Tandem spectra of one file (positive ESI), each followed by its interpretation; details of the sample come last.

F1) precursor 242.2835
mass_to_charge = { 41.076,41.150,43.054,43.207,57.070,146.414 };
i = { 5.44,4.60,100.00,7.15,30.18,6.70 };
label = ["","","C3H7+ (loss of C13H29N)","","C4H9+ (loss of C12H27N)",""]
Assignment: Composition C16H36N+; not identified further. Likely class: Organonitrogen compounds. Confidence 1.00. Elutes at 5.9 min.

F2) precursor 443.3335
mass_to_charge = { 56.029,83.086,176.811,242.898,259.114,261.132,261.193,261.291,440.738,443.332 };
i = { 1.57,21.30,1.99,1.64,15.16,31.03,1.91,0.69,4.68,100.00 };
label = ["","C6H11+","","","C10H20NaO6+ (loss of C13H28)","C10H22NaO6+ (loss of C13H26)","","","","C23H48NaO6+ precursor"]
Assignment: Ion formula probably C23H48NaO6+. Confidence 0.52. Elutes at 6.0 min.
Possible structures for C23H48O6 [M+Na]+ (probability): 2-[2-[2-[2-(2-tridecoxyethoxy)ethoxy]ethoxy]ethoxy]ethanol, CCCCCCCCCCCCCOCCOCCOCCOCCOCCO: 0.14; CCCCCCCCC(CCCC)OCCOCCOCCOCCOCCO: 0.05; CCCCCCCC(CCCCC)OCCOCCOCCOCCOCCO: 0.03; something else: 0.78

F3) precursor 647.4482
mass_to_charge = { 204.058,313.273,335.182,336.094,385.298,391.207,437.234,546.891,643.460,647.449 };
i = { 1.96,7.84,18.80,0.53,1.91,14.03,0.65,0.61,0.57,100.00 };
label = ["","C19H37O3+","","","","C20H32NaO6+","","","","C36H64NaO8+ precursor"]
Assignment: Ion C36H64NaO8+, likely [M+Na]+ of C36H64O8; structure open. Confidence 0.77. Elutes at 6.2 min.

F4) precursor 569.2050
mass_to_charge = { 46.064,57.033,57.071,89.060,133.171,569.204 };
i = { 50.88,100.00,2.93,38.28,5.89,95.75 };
label = ["C2H8N+","C3H5O+","","","","C30H34ClN2O7+ precursor"]
Assignment: [M+H]+ of C30H33ClN2O7, probably CCC(=O)c1ccc(Cl)cc1-c1cc(=O)n(C(CCOC(C)(C)C)C(=O)Nc2ccc(C(=O)O)cc2)cc1OC. Confidence 0.71. Elutes at 6.2 min.
Possible structures for C30H33ClN2O7 [M+H]+ (probability): CCC(=O)c1ccc(Cl)cc1-c1cc(=O)n(C(CCOC(C)(C)C)C(=O)Nc2ccc(C(=O)O)cc2)cc1OC: 0.71; something else: 0.29

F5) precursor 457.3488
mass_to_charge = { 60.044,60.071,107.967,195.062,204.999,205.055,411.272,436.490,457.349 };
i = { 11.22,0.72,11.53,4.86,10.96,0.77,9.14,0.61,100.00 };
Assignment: Ion formula probably C24H50NaO6+. This scan alone may not settle the call. Elutes at 6.2 min.

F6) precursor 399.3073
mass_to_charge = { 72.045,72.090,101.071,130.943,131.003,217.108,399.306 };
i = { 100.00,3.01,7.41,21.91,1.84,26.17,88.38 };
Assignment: Small ions: 101.071 C4H9N2O+, 72.045 C3H6NO+. Formula: undetermined. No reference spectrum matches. Elutes at 6.2 min.

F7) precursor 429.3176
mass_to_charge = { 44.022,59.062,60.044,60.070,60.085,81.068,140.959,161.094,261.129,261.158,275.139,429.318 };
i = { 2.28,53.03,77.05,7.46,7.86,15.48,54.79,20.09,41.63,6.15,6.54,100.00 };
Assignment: Ion formula probably C22H46NaO6+. This scan alone may not settle the call. Some main peaks are unassigned, so the spectrum may be mixed. Elutes at 6.4 min.

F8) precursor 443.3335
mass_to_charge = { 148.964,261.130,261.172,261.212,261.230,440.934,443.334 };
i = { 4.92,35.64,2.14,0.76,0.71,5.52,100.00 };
label = ["","C10H22NaO6+ (loss of C13H26)","","","","","C23H48NaO6+ precursor"]
Assignment: Ion formula probably C23H48NaO6+. Confidence 0.52. Elutes at 6.4 min.
Possible structures for C23H48O6 [M+Na]+ (probability): 2-[2-[2-[2-(2-tridecoxyethoxy)ethoxy]ethoxy]ethoxy]ethanol, CCCCCCCCCCCCCOCCOCCOCCOCCOCCO: 0.25; something else: 0.75

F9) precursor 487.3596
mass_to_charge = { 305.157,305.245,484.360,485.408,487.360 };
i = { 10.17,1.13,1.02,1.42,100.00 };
label = ["C12H26NaO7+ (loss of C13H26)","","","","C25H52NaO7+ precursor"]
Assignment: Tentatively CCCCCCCCCCCCCOCCOCCOCCOCCOCCOCCO or a related isomer (C25H52O7, [M+Na]+). Likely class: Organooxygen compounds. Confidence 0.53. Elutes at 6.6 min.
Possible structures for C25H52O7 [M+Na]+ (probability): CCCCCCCCCCCCCOCCOCCOCCOCCOCCOCCO: 0.53; CC(C)CCCCCCCCCCOCCOCCOCCOCCOCCOCCO: 0.05; something else: 0.42

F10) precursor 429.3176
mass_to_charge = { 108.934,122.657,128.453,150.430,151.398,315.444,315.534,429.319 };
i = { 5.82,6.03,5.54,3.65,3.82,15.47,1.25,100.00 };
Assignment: Ion formula probably C22H46NaO6+. This scan alone may not settle the call. Elutes at 6.6 min.

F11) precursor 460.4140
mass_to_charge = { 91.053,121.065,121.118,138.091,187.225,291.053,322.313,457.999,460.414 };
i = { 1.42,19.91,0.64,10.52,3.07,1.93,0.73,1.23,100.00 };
label = ["C7H7+","C8H9O+","","C8H12NO+","","","","","C30H54NO2+ precursor"]
Assignment: [M+H]+ of C30H53NO2; probably N-Docosanoyltyramine, CCCCCCCCCCCCCCCCCCCCCC(=O)NCCc1ccc(O)cc1 or a near isomer. Likely class: Phenols. Confidence 0.75. Elutes at 6.7 min.
Possible structures for C30H53NO2 [M+H]+ (probability): N-Docosanoyltyramine, CCCCCCCCCCCCCCCCCCCCCC(=O)NCCc1ccc(O)cc1: 0.44; something else: 0.56

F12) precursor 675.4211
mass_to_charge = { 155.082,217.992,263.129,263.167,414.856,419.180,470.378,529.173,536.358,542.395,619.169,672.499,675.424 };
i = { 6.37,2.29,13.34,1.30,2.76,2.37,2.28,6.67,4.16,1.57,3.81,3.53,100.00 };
label = ["","","C15H19O4+","","","C24H28NaO5+","","","","","","","C40H60NaO7+ precursor"]
Assignment: Ion C40H60NaO7+, likely [M+Na]+ of C40H60O7; structure open. Another ion of the same compound would help confirm this. Confidence 0.71. Elutes at 6.7 min.

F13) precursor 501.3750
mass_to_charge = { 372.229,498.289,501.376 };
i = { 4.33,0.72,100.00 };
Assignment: Ion formula probably C26H54NaO7+. This scan alone may not settle the call. Elutes at 6.9 min.

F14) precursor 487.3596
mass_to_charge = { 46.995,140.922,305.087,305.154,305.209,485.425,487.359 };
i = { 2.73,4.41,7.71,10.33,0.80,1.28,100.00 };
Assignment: Ion formula probably C25H52NaO7+. This scan alone may not settle the call. Elutes at 7.0 min.

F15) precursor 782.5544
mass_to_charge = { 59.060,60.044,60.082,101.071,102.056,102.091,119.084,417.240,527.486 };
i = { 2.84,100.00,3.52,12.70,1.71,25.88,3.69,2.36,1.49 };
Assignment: Small ions: 101.071 C4H9N2O+, 60.044 C2H6NO+. Formula: undetermined. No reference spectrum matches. Elutes at 7.1 min.

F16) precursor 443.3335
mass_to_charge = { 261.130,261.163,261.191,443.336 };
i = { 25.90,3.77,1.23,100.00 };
label = ["C10H22NaO6+ (loss of C13H26)","","","C23H48NaO6+ precursor"]
Assignment: Ion formula probably C23H48NaO6+. This scan alone may not settle the call. Confidence 0.86. Elutes at 7.3 min.
Possible structures for C23H48O6 [M+Na]+ (probability): 2-[2-[2-[2-(2-tridecoxyethoxy)ethoxy]ethoxy]ethoxy]ethanol, CCCCCCCCCCCCCOCCOCCOCCOCCOCCO: 0.22; CC(C)CCCCCCCCCCOCCOCCOCCOCCOCCO: 0.04; CCCCCCCCCC(CCC)OCCOCCOCCOCCOCCO: 0.03; something else: 0.71

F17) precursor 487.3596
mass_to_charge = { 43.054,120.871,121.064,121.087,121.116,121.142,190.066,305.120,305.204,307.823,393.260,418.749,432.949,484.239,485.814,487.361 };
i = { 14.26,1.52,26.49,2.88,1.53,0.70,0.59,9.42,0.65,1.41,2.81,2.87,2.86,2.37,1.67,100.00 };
label = ["C3H7+","","C8H9O+","","","","","","","","","","","","","C25H52NaO7+ precursor"]
Assignment: Ion formula probably C25H52NaO7+. This scan alone may not settle the call. Confidence 0.70. Elutes at 7.3 min.
Possible structures for C25H52O7 [M+Na]+ (probability): CCCCCCCCCCCCCOCCOCCOCCOCCOCCOCCO: 0.28; CC(C)CCCCCCCCCCOCCOCCOCCOCCOCCOCCO: 0.04; something else: 0.68

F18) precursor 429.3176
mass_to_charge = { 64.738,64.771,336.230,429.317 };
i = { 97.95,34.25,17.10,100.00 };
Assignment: Ion formula probably C22H46NaO6+. This scan alone may not settle the call. Some main peaks are unassigned, so the spectrum may be mixed. Elutes at 7.4 min.

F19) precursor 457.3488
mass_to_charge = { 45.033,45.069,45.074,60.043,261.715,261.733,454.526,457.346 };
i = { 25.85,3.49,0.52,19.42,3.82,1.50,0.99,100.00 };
label = ["C2H5O+","C3H9+","","","","","","C24H50NaO6+ precursor"]
Assignment: Ion formula probably C24H50NaO6+. This scan alone may not settle the call. Confidence 0.69. Elutes at 7.5 min.
Possible structures for C24H50O6 [M+Na]+ (probability): CCCCCCCCCCCCCCOCCOCCOCCOCCOCCO: 0.22; something else: 0.78

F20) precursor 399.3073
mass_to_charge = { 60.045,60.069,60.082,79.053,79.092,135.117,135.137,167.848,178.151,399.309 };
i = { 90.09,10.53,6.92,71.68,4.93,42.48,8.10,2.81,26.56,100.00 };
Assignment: Small ions: 135.117 C10H15+, 60.045 C2H6NO+. Formula: undetermined. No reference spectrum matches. Elutes at 7.7 min.

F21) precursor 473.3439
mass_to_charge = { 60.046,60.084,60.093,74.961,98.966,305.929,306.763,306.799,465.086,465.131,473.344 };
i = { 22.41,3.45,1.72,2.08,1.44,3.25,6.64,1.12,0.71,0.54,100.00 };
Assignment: Ion formula probably C24H50NaO7+. This scan alone may not settle the call. Elutes at 7.8 min.

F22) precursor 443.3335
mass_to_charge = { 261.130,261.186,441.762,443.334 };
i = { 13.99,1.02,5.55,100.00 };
label = ["C10H22NaO6+ (loss of C13H26)","","","C23H48NaO6+ precursor"]
Assignment: Ion formula probably C23H48NaO6+. Confidence 0.61. Elutes at 7.8 min.
Possible structures for C23H48O6 [M+Na]+ (probability): 2-[2-[2-[2-(2-tridecoxyethoxy)ethoxy]ethoxy]ethoxy]ethanol, CCCCCCCCCCCCCOCCOCCOCCOCCOCCO: 0.37; something else: 0.63

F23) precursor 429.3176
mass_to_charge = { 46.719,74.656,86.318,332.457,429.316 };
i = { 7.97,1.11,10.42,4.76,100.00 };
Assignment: Ion formula probably C22H46NaO6+. This scan alone may not settle the call. Elutes at 7.9 min.

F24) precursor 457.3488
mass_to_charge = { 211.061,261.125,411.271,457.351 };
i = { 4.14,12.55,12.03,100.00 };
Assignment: Ion formula probably C24H50NaO6+. This scan alone may not settle the call. Elutes at 8.0 min.

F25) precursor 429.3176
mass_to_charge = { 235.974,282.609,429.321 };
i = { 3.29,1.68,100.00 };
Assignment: Ion formula probably C22H46NaO6+. This scan alone may not settle the call. Elutes at 8.2 min.

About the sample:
Source: Thapsia garganica
Preparation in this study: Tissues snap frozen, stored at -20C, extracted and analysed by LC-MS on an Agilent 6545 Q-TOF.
Study: Thapsia Chemical Defense
